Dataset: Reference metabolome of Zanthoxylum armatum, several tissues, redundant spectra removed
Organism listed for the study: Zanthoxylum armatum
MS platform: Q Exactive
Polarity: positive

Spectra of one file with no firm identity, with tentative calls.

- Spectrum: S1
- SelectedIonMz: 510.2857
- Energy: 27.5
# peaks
(67.055,7) <C5H7+>
(69.071,8) <C5H9+>
(79.055,9) <C6H7+>
(81.071,100) <C6H9+>
(95.086,24) <C7H11+>
(115.055,8) <C9H7+>
(129.070,8) <C10H9+>
(135.044,62) <C8H7O2+>
(137.060,30) <C8H9O2+>
(137.133,32) <C10H17+>
(143.049,18) <C10H7O+>
(145.065,12) <C10H9O+>
(149.024,8) <C8H5O3+>
(151.040,5) <C8H7O3+>
(157.065,6) <C11H9O+>
(160.052,5)
(173.060,54) <C11H9O2+>
(175.075,24) <C11H11O2+>
(185.060,27) <C12H9O2+>
(187.076,13) <C12H11O2+>
(203.070,24) <C12H11O3+>
(233.081,14) <C13H13O4+>
END
Tentative composition C30H40NO6+.

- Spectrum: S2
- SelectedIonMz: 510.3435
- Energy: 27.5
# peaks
(57.071,4) <C4H9+>
(70.066,13) <C4H8N+>
(132.102,5) <C6H14NO2+>
(146.118,6) <C7H16NO2+>
(149.024,45) <C8H5O3+>
(193.050,46) <C10H9O4+>
(237.076,63) <C12H13O5+>
(300.290,26) <C18H38NO2+>
(510.343,100) <C28H48NO7+ (precursor)>
END
Tentative composition C28H48NO7+.
Chance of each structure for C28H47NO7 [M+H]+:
- CCCCCCCCCCCCN(CCOCCO)CCOC(=O)c1ccc(C(=O)OCCO)cc1 (in silico) (0.17)
- none of these (0.83)

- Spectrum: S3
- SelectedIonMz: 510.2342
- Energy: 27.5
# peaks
(79.055,13) <C6H7+>
(81.034,12) <C5H5O+>
(81.071,16) <C6H9+>
(91.055,6) <C7H7+>
(93.071,34) <C7H9+>
(109.029,7) <C6H5O2+>
(121.102,25) <C9H13+>
(149.096,100) <C10H13O+>
(159.044,14) <C10H7O2+>
(167.107,33) <C10H15O2+>
(171.044,11) <C11H7O2+>
(197.060,9) <C13H9O2+>
(199.075,9) <C13H11O2+>
(293.138,17) <C16H21O5+>
(295.133,12)
(311.149,43) <C16H23O6+>
(313.144,29) <C19H21O4+>
(329.159,9) <C16H25O7+>
(331.155,13) <C19H23O5+>
(332.048,9)
(347.076,17)
(348.079,50)
END
C25H36NO10+; most likely C25H32O10 as [M+NH4]+. No structure assigned.

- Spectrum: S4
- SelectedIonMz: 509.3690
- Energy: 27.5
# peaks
(55.055,28) <C4H7+>
(67.055,50) <C5H7+>
(69.071,61) <C5H9+>
(79.055,32) <C6H7+>
(81.071,100) <C6H9+>
(83.086,37) <C6H11+>
(85.029,20) <C4H5O2+>
(91.055,18) <C7H7+>
(93.071,39) <C7H9+>
(95.050,16) <C6H7O+>
(95.086,91) <C7H11+>
(97.102,31) <C7H13+>
(107.086,33) <C8H11+>
(109.102,58) <C8H13+>
(111.117,24) <C8H15+>
(121.102,24) <C9H13+>
(123.117,38) <C9H15+>
(137.133,29) <C10H17+>
(149.133,27) <C11H17+>
(167.143,25) <C11H19O+>
(275.274,19) <C20H35+>
(293.284,34)
END
Tentative composition C26H53O9+.

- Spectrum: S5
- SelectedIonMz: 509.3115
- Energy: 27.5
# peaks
(55.055,56) <C4H7+>
(67.055,80) <C5H7+>
(79.055,80) <C6H7+>
(81.034,34) <C5H5O+>
(81.071,81) <C6H9+>
(91.055,39) <C7H7+>
(93.071,70) <C7H9+>
(95.050,63) <C6H7O+>
(95.086,35) <C7H11+>
(97.102,45) <C7H13+>
(105.070,32) <C8H9+>
(107.050,54) <C7H7O+>
(107.086,40) <C8H11+>
(109.065,41) <C7H9O+>
(121.065,34) <C8H9O+>
(125.096,36) <C8H13O+>
(219.138,33) <C14H19O2+>
(367.227,69)
(385.237,72)
(459.274,100) <C27H39O6+ (loss of CH6O2)>
(477.285,65) <C27H41O7+ (loss of CH4O)>
(491.303,40)
END
Tentative composition C28H45O8+.

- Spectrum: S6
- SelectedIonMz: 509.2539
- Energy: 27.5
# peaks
(79.055,12) <C6H7+>
(81.071,15) <C6H9+>
(91.055,11) <C7H7+>
(93.070,25) <C7H9+>
(107.086,31) <C8H11+>
(109.102,11) <C8H13+>
(115.054,15) <C9H7+>
(129.070,12) <C10H9+>
(135.044,100) <C8H7O2+>
(135.117,14) <C10H15+>
(137.060,60) <C8H9O2+>
(143.049,25) <C10H7O+>
(145.065,15) <C10H9O+>
(153.128,19) <C10H17O+>
(157.065,13) <C11H9O+>
(173.060,92) <C11H9O2+>
(175.076,45) <C11H11O2+>
(185.060,36) <C12H9O2+>
(187.075,18) <C12H11O2+>
(203.070,31) <C12H11O3+>
(233.081,22) <C13H13O4+>
(321.112,13) <C20H17O4+>
END
Tentative composition C30H37O7+.

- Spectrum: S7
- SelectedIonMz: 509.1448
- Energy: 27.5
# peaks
(72.082,17)
(79.055,25) <C6H7+>
(81.071,11) <C6H9+>
(91.055,17) <C7H7+>
(93.070,8) <C7H9+>
(105.070,22) <C8H9+>
(107.086,20) <C8H11+>
(119.086,10) <C9H11+>
(121.065,12) <C8H9O+>
(133.065,12) <C9H9O+>
(133.101,10) <C10H13+>
(135.044,18) <C8H7O2+>
(147.117,8) <C11H15+>
(149.060,9) <C9H9O2+>
(161.060,19) <C10H9O2+>
(177.055,8) <C10H9O3+>
(246.186,19)
(287.055,67) <C15H11O6+>
(315.050,93) <C16H11O7+>
(317.066,20) <C16H13O7+>
(491.363,23)
(509.145,100) <C27H25O10+ (precursor)>
END
C27H25O10+; most likely C27H24O10 as [M+H]+. No structure assigned.
Chance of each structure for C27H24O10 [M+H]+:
- COCC1Oc2ccc(-c3oc4cc(OC)cc(O)c4c(=O)c3O)cc2OC1c1ccc(O)c(OC)c1 (0.30)
- COCC1Oc2ccc(-c3oc4cc(O)cc(O)c4c(=O)c3OC)cc2OC1c1ccc(O)c(OC)c1 (0.25)
- COc1ccc(C2Oc3cc(-c4oc5cc(O)cc(OC)c5c(=O)c4O)ccc3OC2CO)cc1OC (0.14)
- none of these (0.31)

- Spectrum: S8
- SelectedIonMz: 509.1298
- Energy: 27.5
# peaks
(85.029,7) <C4H5O2+>
(97.029,5) <C5H5O2+>
(121.102,4) <C9H13+>
(151.039,14) <C8H7O3+>
(289.035,5) <C14H9O7+>
(301.034,10) <C15H9O7+>
(332.053,34) <C16H12O8+•>
(347.076,100) <C17H15O8+>
END
Tentatively COc1cc(-c2oc3c(OC)c(OC4OC(CO)C(O)C(O)C4O)cc(O)c3c(=O)c2O)ccc1O or a related isomer (C23H24O13, [M+H]+).

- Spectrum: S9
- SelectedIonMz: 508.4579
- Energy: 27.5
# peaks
(55.055,6) <C4H7+>
(57.071,36) <C4H9+>
(67.055,11) <C5H7+>
(69.071,9) <C5H9+>
(71.086,34) <C5H11+>
(82.976,6)
(85.102,21) <C6H13+>
(87.045,8) <C4H7O2+>
(89.060,100)
(111.117,7) <C8H15+>
(133.086,43)
(141.840,6)
(151.096,8) <C6H15O4+>
(177.112,15)
(239.149,26) <C10H23O6+>
(279.280,8)
(293.288,7)
(491.431,43) <C28H59O6+ (loss of NH3)>
END
C28H62NO6+; most likely C28H58O6 as [M+NH4]+. No structure assigned.
Chance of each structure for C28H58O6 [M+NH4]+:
- 2-[2-[2-[2-(2-octadecoxyethoxy)ethoxy]ethoxy]ethoxy]ethanol, CCCCCCCCCCCCCCCCCCOCCOCCOCCOCCOCCO (0.49)
- none of these (0.51)

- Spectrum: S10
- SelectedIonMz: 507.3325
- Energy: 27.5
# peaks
(109.102,6) <C8H13+>
(137.096,13) <C9H13O+>
(165.091,100) <C10H13O2+>
END
Tentative composition C29H47O7+.

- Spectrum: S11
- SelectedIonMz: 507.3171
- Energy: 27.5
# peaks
(55.055,26) <C4H7+>
(57.034,26) <C3H5O+>
(67.055,53) <C5H7+>
(69.034,51) <C4H5O+>
(69.071,54) <C5H9+>
(81.034,23) <C5H5O+>
(81.071,73) <C6H9+>
(83.086,28) <C6H11+>
(85.029,93) <C4H5O2+>
(93.071,28) <C7H9+>
(95.086,61) <C7H11+>
(97.029,40) <C5H5O2+>
(97.102,25) <C7H13+>
(109.102,30) <C8H13+>
(121.102,25) <C9H13+>
(127.039,27) <C6H7O3+>
(135.117,24) <C10H15+>
(217.195,27) <C16H25+>
(235.206,34) <C16H27O+>
(253.217,23) <C16H29O2+>
(327.253,100) <C19H35O4+>
(345.264,56) <C19H37O5+>
END
Tentative composition C25H47O10+.

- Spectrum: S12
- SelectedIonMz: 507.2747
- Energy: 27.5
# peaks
(67.055,14) <C5H7+>
(69.071,13) <C5H9+>
(79.055,12) <C6H7+>
(81.071,47) <C6H9+>
(93.071,13) <C7H9+>
(95.086,26) <C7H11+>
(107.086,11) <C8H11+>
(109.102,8) <C8H13+>
(135.044,13) <C8H7O2+>
(135.117,11) <C10H15+>
(137.060,37) <C8H9O2+>
(151.039,50) <C8H7O3+>
(151.076,100) <C9H11O2+>
(165.055,23) <C9H9O3+>
(189.091,20) <C12H13O2+>
(201.091,8) <C13H13O2+>
(203.107,8) <C13H15O2+>
(335.128,8) <C21H19O4+>
(353.138,12) <C21H21O5+>
(371.149,23) <C21H23O6+>
(418.215,11) <C27H30O4+•>
(507.277,27) <C31H39O6+ (precursor)>
END
Tentative composition C31H39O6+.

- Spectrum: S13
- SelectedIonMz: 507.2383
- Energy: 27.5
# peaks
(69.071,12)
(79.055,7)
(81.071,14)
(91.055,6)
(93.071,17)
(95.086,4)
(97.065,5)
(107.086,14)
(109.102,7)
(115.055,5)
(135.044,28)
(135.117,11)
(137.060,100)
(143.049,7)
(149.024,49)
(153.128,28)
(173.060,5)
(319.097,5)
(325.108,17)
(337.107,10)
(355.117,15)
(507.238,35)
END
Ranked ion formulas (unconfirmed): C30H35O7+ (score 0.73, explains 83%). Under C30H35O7+: peaks explained: 337.107 C20H17O5+, 325.108 C19H17O5+, 319.097 C20H15O4+, 173.060 C11H9O2+, 153.128 C10H17O+, 149.024 C8H5O3+, 143.049 C10H7O+, 137.060 C8H9O2+, 135.117 C10H15+, 135.044 C8H7O2+, 115.055 C9H7+, 109.102 C8H13+, 107.086 C8H11+, 97.065 C6H9O+, 95.086 C7H11+, 93.071 C7H9+, 91.055 C7H7+, 81.071 C6H9+, 79.055 C6H7+, 69.071 C5H9+.

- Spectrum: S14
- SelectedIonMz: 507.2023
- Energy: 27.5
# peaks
(81.071,7) <C6H9+>
(91.055,26) <C7H7+>
(95.086,6) <C7H11+>
(119.049,17) <C8H7O+>
(122.037,7)
(137.060,100) <C8H9O2+>
(149.060,12) <C9H9O2+>
(151.076,56) <C9H11O2+>
(175.076,13) <C11H11O2+>
(187.075,6) <C12H11O2+>
(199.076,37) <C13H11O2+>
(259.097,12) <C15H15O4+>
(277.086,5) <C18H13O3+>
(285.113,6) <C17H17O4+>
(291.102,15) <C19H15O3+>
(321.113,11) <C20H17O4+>
(323.128,19) <C20H19O4+>
(335.128,23) <C21H19O4+>
(418.142,12) <C25H22O6+•>
(459.180,13) <C28H27O6+ (loss of CH4O2)>
(471.181,6) <C29H27O6+ (loss of 2 H2O)>
(489.191,9) <C29H29O7+ (loss of H2O)>
END
C29H31O8+; most likely C29H30O8 as [M+H]+. No structure assigned.

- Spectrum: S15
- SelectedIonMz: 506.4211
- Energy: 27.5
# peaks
(57.071,8) <C4H9+>
(67.055,9) <C5H7+>
(71.086,6) <C5H11+>
(81.034,9) <C5H5O+>
(81.071,10) <C6H9+>
(83.086,6) <C6H11+>
(95.086,8) <C7H11+>
(116.903,4)
(133.102,4) <C10H13+>
(137.096,5) <C9H13O+>
(165.091,100) <C10H13O2+>
(195.003,4)
(291.267,5)
(425.341,4) <C29H45O2+ (loss of C2H11NO2)>
(443.352,42) <C29H47O3+ (loss of C2H9NO)>
END
Tentative composition C31H56NO4+.
Chance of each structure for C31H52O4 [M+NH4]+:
- CCOC(=O)C(C)CCCC(C)CCCC(C)CCCC1(C)CCc2c(C)c(O)c(C)c(C)c2O1 (in silico) (0.14)
- CC(=O)OC1Cc2c(C)c(O)c(C)c(C)c2OC1(C)CCCC(C)CCCC(C)CCCC(C)C (0.04)
- alpha-tocopheryloxyacetic acid, Cc1c(C)c2c(c(C)c1OCC(=O)O)CCC(C)(CCCC(C)CCCC(C)CCCC(C)C)O2 (0.04)
- none of these (0.78)

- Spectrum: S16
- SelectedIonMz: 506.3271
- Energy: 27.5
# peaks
(70.066,45) <C4H8N+>
(79.055,17) <C6H7+>
(81.071,21) <C6H9+>
(91.055,24) <C7H7+>
(93.070,27) <C7H9+>
(100.076,27) <C5H10NO+>
(105.070,47) <C8H9+>
(107.086,25) <C8H11+>
(119.086,32) <C9H11+>
(128.071,44) <C6H10NO2+>
(131.086,19) <C10H11+>
(143.086,31) <C11H11+>
(145.101,24) <C11H13+>
(154.087,18) <C8H12NO2+>
(157.101,33) <C12H13+>
(171.117,18) <C13H15+>
(194.119,18) <C11H16NO2+>
(233.154,43) <C15H21O2+>
(396.254,24) <C25H34NO3+>
(414.264,36) <C25H36NO4+ (loss of C7H8)>
(488.317,68) <C32H42NO3+ (loss of H2O)>
(506.328,100) <C32H44NO4+ (precursor)>
END
Tentative composition C32H44NO4+.

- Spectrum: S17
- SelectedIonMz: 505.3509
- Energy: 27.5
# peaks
(55.055,8) <C4H7+>
(57.071,17) <C4H9+>
(67.055,13) <C5H7+>
(69.071,7) <C5H9+>
(71.086,9) <C5H11+>
(79.055,7) <C6H7+>
(81.034,29) <C5H5O+>
(81.071,14) <C6H9+>
(83.086,13) <C6H11+>
(85.102,6) <C6H13+>
(91.055,8) <C7H7+>
(93.071,5) <C7H9+>
(95.050,8) <C6H7O+>
(95.086,11) <C7H11+>
(97.102,5) <C7H13+>
(105.071,5) <C8H9+>
(109.102,6) <C8H13+>
(119.086,5) <C9H11+>
(121.102,3) <C9H13+>
(193.123,19) <C12H17O2+>
(195.100,9) <C9H16NaO3+>
(505.352,100) <C28H50NaO6+ (precursor)>
END
Tentative composition C28H50NaO6+.

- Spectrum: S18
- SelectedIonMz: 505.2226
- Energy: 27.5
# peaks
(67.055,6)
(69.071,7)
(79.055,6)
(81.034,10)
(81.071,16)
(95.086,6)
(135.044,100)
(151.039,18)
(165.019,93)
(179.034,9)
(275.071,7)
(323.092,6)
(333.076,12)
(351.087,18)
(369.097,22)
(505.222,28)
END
Ranked ion formulas (unconfirmed): C30H33O7+ (score 0.78, explains 74%). Under C30H33O7+: main product ions: 369.097 C20H17O7+, 351.087 C20H15O6+, 333.076 C20H13O5+, 323.092 C19H15O5+, 275.071 C18H11O3+, 179.034 C9H7O4+, 165.019 C8H5O4+, 151.039 C8H7O3+, 135.044 C8H7O2+, 95.086 C7H11+, 81.071 C6H9+, 81.034 C5H5O+, 79.055 C6H7+, 69.071 C5H9+, 67.055 C5H7+.

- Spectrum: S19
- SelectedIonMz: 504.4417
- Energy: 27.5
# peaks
(55.055,46) <C4H7+>
(67.055,71) <C5H7+>
(69.071,66) <C5H9+>
(81.034,39) <C5H5O+>
(81.071,94) <C6H9+>
(83.086,38) <C6H11+>
(91.055,34) <C7H7+>
(93.070,82) <C7H9+>
(95.086,96) <C7H11+>
(105.071,68) <C8H9+>
(107.086,96) <C8H11+>
(109.102,100) <C8H13+>
(119.086,72) <C9H11+>
(121.102,52) <C9H13+>
(123.117,41) <C9H15+>
(133.101,57) <C10H13+>
(135.117,60) <C10H15+>
(145.101,38) <C11H13+>
(147.117,55) <C11H15+>
(159.117,38) <C12H15+>
(201.164,34) <C15H21+>
(257.228,48) <C19H29+>
END
C32H58NO3+; most likely C32H54O3 as [M+NH4]+. No structure assigned.

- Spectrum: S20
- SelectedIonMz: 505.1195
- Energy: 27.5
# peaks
(97.029,26) <C5H5O2+>
(146.060,51)
(163.039,39) <C9H7O3+>
(172.075,24)
(217.014,34)
(231.030,24) <C12H7O5+>
(247.024,59) <C12H7O6+>
(259.024,40) <C13H7O6+>
(265.035,42) <C12H9O7+>
(273.039,24)
(277.035,80) <C13H9O7+>
(295.047,38)
(301.035,100)
(313.035,49)
(319.046,35)
(331.045,37)
(338.103,22)
(343.045,53) <C17H11O8+>
(361.056,62) <C17H13O9+>
(379.066,65) <C17H15O10+>
(470.145,69)
(488.156,34)
END
Tentative composition C20H25O15+.

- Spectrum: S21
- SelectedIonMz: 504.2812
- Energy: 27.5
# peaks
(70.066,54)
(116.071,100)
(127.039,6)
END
Low-mass fragments fit 127.039 C6H7O3+, 116.071 C5H10NO2+.

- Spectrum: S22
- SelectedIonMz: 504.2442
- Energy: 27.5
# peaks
(55.055,26) <C4H7+>
(69.034,52) <C4H5O+>
(70.066,59)
(71.050,28) <C4H7O+>
(79.055,28) <C6H7+>
(81.070,30) <C6H9+>
(85.029,50) <C4H5O2+>
(87.045,38) <C4H7O2+>
(91.055,34) <C7H7+>
(95.050,33) <C6H7O+>
(97.029,58) <C5H5O2+>
(99.045,100) <C5H7O2+>
(105.070,27) <C8H9+>
(107.086,27) <C8H11+>
(115.040,34) <C5H7O3+>
(116.071,26)
(123.117,30) <C9H15+>
(133.049,42) <C5H9O4+>
(137.060,76) <C8H9O2+>
(138.063,35)
(163.039,44) <C9H7O3+>
(221.118,80) <C13H17O3+>
END
Tentative composition C23H38NO11+.
